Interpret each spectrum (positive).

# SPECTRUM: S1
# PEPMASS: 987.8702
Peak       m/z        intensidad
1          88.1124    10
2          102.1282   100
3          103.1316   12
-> Low-mass fragments fit 102.1282 C6H16N+, 88.1124 C5H14N+. RT = 640 s

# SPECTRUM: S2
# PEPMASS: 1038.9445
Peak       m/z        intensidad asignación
1          88.1132    5
2          102.1277   11
3          152.1232   1
4          178.1374   1
5          355.0773   1
6          603.5170   1
7          603.5367   1          C39H71O4+
8          604.5290   1          C38H70NO4+
9          605.5246   1
10         605.5584   1
11         631.5558   1
12         631.5804   2
13         632.5772   1
14         904.7975   1
15         904.8285   3          C57H110NO6+
16         904.8549   2          C62H112O3+•
17         936.8269   1
18         937.7759   1
19         937.8218   3          C61H109O6+
20         978.7446   1
21         1038.9381  100        precursor
-> Best ion formula, uncertain: C67H124NO6+. A better scan would help confirm this. RT = 648 s

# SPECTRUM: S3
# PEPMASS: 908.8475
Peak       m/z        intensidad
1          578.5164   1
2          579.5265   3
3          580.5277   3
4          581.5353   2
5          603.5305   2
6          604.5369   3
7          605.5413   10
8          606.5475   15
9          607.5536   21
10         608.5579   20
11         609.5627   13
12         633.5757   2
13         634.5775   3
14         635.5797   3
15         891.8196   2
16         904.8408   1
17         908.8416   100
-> Best ion formula, uncertain: C57H112NO6+. The selected precursor is its M+2 isotope peak. RT = 651 s

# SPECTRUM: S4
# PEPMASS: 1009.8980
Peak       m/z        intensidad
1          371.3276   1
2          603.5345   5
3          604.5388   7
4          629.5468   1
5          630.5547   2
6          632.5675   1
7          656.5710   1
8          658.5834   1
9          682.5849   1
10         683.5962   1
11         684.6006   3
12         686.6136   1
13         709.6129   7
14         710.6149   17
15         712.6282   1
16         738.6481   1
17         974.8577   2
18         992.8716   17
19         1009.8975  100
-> The ion is C65H118NO6+. The selected precursor is its M+1 isotope peak. RT = 655 s

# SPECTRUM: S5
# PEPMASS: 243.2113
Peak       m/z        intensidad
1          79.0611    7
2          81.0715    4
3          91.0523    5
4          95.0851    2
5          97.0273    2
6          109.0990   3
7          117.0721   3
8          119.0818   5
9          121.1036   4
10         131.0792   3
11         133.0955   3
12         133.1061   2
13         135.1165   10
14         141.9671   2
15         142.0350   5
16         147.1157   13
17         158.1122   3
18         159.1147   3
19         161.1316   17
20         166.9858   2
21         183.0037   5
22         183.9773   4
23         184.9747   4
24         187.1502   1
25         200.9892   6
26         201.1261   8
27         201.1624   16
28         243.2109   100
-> Best ion formula, uncertain: C18H27+. RT = 658 s

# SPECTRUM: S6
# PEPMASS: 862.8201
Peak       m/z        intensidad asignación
1          561.4879   4
2          563.5032   100        C36H67O4+
3          575.5049   16
4          577.5174   31         C37H69O4+
5          589.5497   53
6          591.5576   38
7          603.5331   28
8          845.7600   6
9          845.7914   6          C55H105O5+
-> Best ion formula, uncertain: C55H108NO5+. RT = 659 s

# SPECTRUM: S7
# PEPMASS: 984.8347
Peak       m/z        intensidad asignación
1          271.2420   5          C20H31+
2          289.2526   7          C20H33O+
3          313.2722   5          C19H37O3+
4          339.2894   4          C21H39O3+
5          423.3831   6          C27H51O3+
6          573.4877   20         C37H65O4+
7          575.5026   7          C37H67O4+
8          601.5195   45         C39H69O4+
9          603.5342   31         C39H71O4+
10         605.5498   10         C39H73O4+
11         627.5355   4
12         629.5502   20         C41H73O4+
13         631.5663   9          C41H75O4+
14         633.5817   35         C41H77O4+
15         655.5680   18
16         657.5827   18         C43H77O4+
17         659.5985   27         C43H79O4+
18         661.6129   100        C43H81O4+
19         683.5978   20
20         685.6130   97         C45H81O4+
21         687.6290   53         C45H83O4+
22         711.6283   30
23         713.6441   21         C47H85O4+
24         715.6601   42         C47H87O4+
25         949.8555   12
26         967.8703   55
27         981.7383   7
-> Best ion formula, uncertain: C60H115KNO6+. This ion alone may not settle the call. RT = 670 s

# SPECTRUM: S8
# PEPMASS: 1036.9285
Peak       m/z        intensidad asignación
1          339.2885   2          C21H39O3+
2          603.5338   7          C39H71O4+
3          605.5494   2          C39H73O4+
4          627.5331   4          C41H71O4+
5          629.5488   2          C41H73O4+
6          631.5651   7          C41H75O4+
7          653.5477   2          C43H73O4+
8          655.5660   7          C43H75O4+
9          657.5804   3          C43H77O4+
10         659.5959   4          C43H79O4+
11         681.5809   2          C45H77O4+
12         683.5956   3          C45H79O4+
13         685.6116   10         C45H81O4+
14         687.6284   3          C45H83O4+
15         709.6098   7          C47H81O4+
16         711.6264   4          C47H83O4+
17         713.6423   9          C47H85O4+
18         735.6255   1          C49H83O4+
19         737.6420   24         C49H85O4+
20         763.6599   2          C51H87O4+
21         765.6708   2          C51H89O4+
22         1001.8889  3          C67H117O5+
23         1019.8992  27         C67H119O6+
24         1033.6101  1
25         1036.9232  100        precursor
-> Best ion formula, uncertain: C67H122NO6+. RT = 670 s

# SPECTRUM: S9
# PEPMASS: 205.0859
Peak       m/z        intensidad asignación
1          121.0277   10         C7H5O2+
2          149.0228   100        C8H5O3+
3          163.9657   7
4          169.9678   6
5          205.0838   10         precursor
-> Likely Monobutyl phthalate, CCCCOC(=O)c1ccccc1C(=O)O or a close isomer (C12H14O4, [M+H-H2O]+). Likely class: Benzene and substituted derivatives. RT = 671 s.
Candidates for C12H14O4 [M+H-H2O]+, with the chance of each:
Monobutyl phthalate, CCCCOC(=O)c1ccccc1C(=O)O 0.40
none of these 0.60

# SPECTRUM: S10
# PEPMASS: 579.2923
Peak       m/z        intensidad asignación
1          301.1412   100        C16H22NaO4+
2          579.2974   17         precursor
-> The ion is C32H44NaO8+. A better scan would help confirm this. RT = 672 s

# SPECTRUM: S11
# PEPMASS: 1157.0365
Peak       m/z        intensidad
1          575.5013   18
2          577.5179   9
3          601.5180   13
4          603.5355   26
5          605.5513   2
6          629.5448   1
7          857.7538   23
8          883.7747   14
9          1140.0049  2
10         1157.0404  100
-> Ion C73H138NO8+, likely [M+NH4]+ of C73H134O8; structure open. RT = 681 s

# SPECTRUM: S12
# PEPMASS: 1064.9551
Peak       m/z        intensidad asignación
1          339.2896   1          C21H39O3+
2          343.2972   1
3          653.5421   3
4          655.5659   4          C43H75O4+
5          659.5971   1          C43H79O4+
6          681.5799   6          C45H77O4+
7          683.5970   1          C45H79O4+
8          685.6194   1
9          687.6262   12         C45H83O4+
10         709.6135   1          C47H81O4+
11         713.6419   5          C47H85O4+
12         715.6563   3          C47H87O4+
13         718.6769   1
14         737.6364   1
15         739.6563   1          C49H87O4+
16         741.6730   2          C49H89O4+
17         765.6740   10         C51H89O4+
18         767.6931   1          C51H91O4+
19         791.6882   1          C53H91O4+
20         793.7022   1          C53H93O4+
21         979.8605   1
22         1029.9202  2          C69H121O5+
23         1047.9305  14         C69H123O6+
24         1064.9554  100        precursor
-> Ion C69H126NO6+, likely [M+NH4]+ of C69H122O6; structure open. Likely class: Glycerolipids. RT = 686 s

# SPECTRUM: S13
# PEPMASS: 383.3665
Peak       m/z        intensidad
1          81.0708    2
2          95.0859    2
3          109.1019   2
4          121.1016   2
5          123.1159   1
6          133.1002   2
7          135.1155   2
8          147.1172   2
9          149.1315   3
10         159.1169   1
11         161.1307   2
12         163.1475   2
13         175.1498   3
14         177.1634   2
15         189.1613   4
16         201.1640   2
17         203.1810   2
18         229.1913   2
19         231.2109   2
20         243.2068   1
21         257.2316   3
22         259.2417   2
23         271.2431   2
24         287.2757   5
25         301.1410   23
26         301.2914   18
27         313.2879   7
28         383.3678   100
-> Low-mass fragments fit 163.1475 C12H19+, 159.1169 C12H15+, 149.1315 C11H17+, 147.1172 C11H15+, 123.1159 C9H15+, 121.1016 C9H13+, 109.1019 C8H13+, 95.0859 C7H11+. RT = 686 s

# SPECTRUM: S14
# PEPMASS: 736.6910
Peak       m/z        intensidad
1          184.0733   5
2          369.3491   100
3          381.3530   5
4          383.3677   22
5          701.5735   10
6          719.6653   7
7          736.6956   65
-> Ranked ion formulas (unconfirmed): C45H90N3O4+ 0.69. Assuming C45H90N3O4+: fragment formulas: 719.6653 C45H87N2O4+, 383.3677 C28H47+, 381.3530 C28H45+, 369.3491 C22H45N2O2+. RT = 687 s

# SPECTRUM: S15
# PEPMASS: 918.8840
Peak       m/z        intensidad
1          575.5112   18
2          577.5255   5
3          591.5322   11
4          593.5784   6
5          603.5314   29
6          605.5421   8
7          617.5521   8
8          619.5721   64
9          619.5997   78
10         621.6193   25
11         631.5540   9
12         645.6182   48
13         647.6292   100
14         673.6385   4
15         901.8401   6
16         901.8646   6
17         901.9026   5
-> The ion is C59H116NO5+. A better scan would help confirm this. RT = 690 s

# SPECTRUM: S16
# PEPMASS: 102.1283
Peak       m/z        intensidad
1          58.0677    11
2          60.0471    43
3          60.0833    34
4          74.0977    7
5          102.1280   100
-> Best ion formula, uncertain: C6H16N+. RT = 691 s

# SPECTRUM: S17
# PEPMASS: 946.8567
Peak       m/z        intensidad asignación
1          365.3216   7          C27H41+
2          369.3496   5          C27H45+
3          603.5339   3          C39H71O4+
4          604.5405   8          C39H72O4+•
5          605.5389   7          C38H71NO4+•
6          621.5571   2          C43H73O2+
7          623.5758   28         C43H75O2+
8          647.5770   44         C45H75O2+
9          649.5896   5          C45H77O2+
10         673.6132   11         C44H81O4+
11         929.8358   2          C63H109O4+
12         946.8635   100        precursor
-> Best ion formula, uncertain: C63H112NO4+. RT = 697 s.
Candidates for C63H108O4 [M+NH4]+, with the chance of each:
CCCCCC=CCC=CCCCCCCCC(=O)OC(CC=CCCCCCCCC(=O)OC1CCC2(C)C(=CCC3C2CCC2(C)C(C(C)CCCC(C)C)CCC32)C1)CCCCCC (in silico) 0.15
none of these 0.85

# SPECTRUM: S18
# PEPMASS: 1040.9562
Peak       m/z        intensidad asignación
1          299.2716   1          C22H35+
2          317.2831   1          C22H37O+
3          339.2895   1          C21H39O3+
4          451.4125   1          C29H55O3+
5          601.5169   2          C39H69O4+
6          627.5365   1          C41H71O4+
7          629.5506   14         C41H73O4+
8          631.5663   1          C41H75O4+
9          655.5651   7          C43H75O4+
10         657.5795   1          C43H77O4+
11         661.6171   1
12         687.6265   1          C45H83O4+
13         689.6440   15         C45H85O4+
14         713.6419   1          C47H85O4+
15         715.6599   14         C47H87O4+
16         717.6713   2          C47H89O4+
17         739.6622   1          C49H87O4+
18         741.6746   15         C49H89O4+
19         743.6895   4          C49H91O4+
20         767.6904   4          C51H91O4+
21         769.7069   1          C51H93O4+
22         1005.9122  3
23         1023.9321  10         C67H123O6+
24         1040.9570  100        precursor
-> Ion C67H126NO6+, likely [M+NH4]+ of C67H122O6; structure open. RT = 698 s

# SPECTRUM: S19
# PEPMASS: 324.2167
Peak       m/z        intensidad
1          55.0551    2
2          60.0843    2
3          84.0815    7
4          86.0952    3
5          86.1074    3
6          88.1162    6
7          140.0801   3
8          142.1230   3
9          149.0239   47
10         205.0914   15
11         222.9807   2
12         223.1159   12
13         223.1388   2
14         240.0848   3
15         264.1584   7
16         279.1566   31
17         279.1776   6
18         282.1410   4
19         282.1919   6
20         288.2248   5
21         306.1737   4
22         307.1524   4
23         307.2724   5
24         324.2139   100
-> Low-mass fragments fit 142.1230 C8H16NO+, 84.0815 C5H10N+. RT = 699 s

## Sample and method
Run type: pooled QC
Method: positive mode QTOF lipidomics
Data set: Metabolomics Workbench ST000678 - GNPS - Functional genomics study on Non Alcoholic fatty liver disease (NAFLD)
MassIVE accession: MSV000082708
